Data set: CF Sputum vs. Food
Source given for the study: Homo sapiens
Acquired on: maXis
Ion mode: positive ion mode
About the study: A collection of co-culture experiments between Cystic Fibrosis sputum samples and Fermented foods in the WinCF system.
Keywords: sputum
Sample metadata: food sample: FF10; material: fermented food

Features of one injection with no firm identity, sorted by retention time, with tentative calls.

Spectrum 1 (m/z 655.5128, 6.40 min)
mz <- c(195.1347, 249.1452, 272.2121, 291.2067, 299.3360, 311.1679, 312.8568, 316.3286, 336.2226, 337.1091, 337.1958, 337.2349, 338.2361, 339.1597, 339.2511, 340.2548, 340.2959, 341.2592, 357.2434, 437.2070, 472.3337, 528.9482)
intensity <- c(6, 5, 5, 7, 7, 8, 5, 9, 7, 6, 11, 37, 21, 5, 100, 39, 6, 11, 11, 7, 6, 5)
ann <- c(NA, NA, NA, NA, NA, NA, NA, NA, NA, NA, NA, "C18H34NaO4+", NA, NA, "C18H36NaO4+", NA, NA, NA, NA, NA, NA, NA)
Call: Ion formula probably C36H72NaO8+. This scan alone may not settle the call. Confidence 0.80.

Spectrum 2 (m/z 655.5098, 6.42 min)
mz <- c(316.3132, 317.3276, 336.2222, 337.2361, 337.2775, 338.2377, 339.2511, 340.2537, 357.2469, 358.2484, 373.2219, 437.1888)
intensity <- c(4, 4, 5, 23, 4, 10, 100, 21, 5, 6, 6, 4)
ann <- c(NA, NA, NA, "C18H34NaO4+", NA, NA, "C18H36NaO4+", NA, NA, NA, "C17H34NaO7+", NA)
Call: Ion formula probably C36H72NaO8+. This scan alone may not settle the call. Confidence 0.57.

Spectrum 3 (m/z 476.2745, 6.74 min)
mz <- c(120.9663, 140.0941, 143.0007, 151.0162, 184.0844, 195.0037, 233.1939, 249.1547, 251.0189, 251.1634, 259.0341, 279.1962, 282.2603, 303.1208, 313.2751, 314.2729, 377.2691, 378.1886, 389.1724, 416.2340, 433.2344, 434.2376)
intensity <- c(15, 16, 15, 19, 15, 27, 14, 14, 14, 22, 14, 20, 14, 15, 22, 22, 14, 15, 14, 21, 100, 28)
ann <- c(NA, NA, NA, NA, NA, "C3H9NaO6P+", NA, NA, NA, NA, NA, NA, NA, NA, "C19H37O3+", NA, NA, NA, "C16H31NaO7P+ loss of C5H13N", NA, "C19H39NaO7P+ loss of C2H5N", NA)
Call: Ion formula probably C21H44NNaO7P+. Likely class: Glycerophospholipids. Confidence 0.81.

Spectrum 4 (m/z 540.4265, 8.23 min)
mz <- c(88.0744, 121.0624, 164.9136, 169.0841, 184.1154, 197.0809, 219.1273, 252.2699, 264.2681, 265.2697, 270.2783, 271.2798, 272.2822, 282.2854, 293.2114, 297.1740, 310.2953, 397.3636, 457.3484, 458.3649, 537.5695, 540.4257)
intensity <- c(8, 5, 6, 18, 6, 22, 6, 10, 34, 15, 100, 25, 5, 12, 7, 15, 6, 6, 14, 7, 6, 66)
ann <- c(NA, NA, NA, NA, NA, "C10H13O4+", NA, "C17H34N+", "C18H34N+", NA, "C17H36NO+", NA, NA, NA, "C18H29O3+", NA, NA, NA, NA, "C29H48NO3+ loss of C2H10O3", NA, "C31H58NO6+ (precursor)")
Call: Ion formula probably C31H58NO6+. Confidence 0.58.

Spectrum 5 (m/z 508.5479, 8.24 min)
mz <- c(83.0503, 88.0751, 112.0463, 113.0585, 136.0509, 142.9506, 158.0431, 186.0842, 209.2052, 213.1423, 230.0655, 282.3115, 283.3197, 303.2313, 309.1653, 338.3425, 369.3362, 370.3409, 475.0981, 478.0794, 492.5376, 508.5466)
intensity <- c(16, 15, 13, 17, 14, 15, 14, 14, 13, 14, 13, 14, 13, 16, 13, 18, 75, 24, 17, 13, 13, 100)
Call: Fragments with one fitting formula: 88.0751 C4H10NO+.

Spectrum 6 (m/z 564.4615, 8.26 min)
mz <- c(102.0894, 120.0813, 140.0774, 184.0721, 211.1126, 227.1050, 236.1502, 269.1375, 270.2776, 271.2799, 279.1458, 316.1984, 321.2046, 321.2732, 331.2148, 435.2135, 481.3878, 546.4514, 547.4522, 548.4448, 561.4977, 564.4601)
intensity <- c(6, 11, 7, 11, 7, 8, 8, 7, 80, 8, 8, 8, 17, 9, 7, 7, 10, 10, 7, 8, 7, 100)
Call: Neutral losses: H2O to 546.4514. Fragments with one fitting formula: 120.0813 C8H10N+.

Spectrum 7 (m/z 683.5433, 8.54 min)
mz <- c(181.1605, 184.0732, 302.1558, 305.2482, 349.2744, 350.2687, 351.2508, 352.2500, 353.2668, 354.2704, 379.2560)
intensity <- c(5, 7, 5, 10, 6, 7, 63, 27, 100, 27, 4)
ann <- c(NA, NA, NA, "C20H33O2+", "C22H37O3+", NA, "C19H36NaO4+", NA, "C19H38NaO4+", NA, NA)
Call: Ion formula probably C38H76NaO8+. This scan alone may not settle the call. Confidence 0.90.

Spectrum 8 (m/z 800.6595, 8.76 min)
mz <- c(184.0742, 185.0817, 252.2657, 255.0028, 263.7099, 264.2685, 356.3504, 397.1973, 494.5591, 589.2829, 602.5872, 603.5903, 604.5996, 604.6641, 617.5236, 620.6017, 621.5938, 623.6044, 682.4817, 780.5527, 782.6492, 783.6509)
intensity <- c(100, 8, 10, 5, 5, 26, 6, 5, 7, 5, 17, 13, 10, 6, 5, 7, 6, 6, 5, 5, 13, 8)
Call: Neutral losses: H2O to 782.6492. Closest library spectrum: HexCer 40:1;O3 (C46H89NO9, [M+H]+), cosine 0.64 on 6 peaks; too weak to name it.
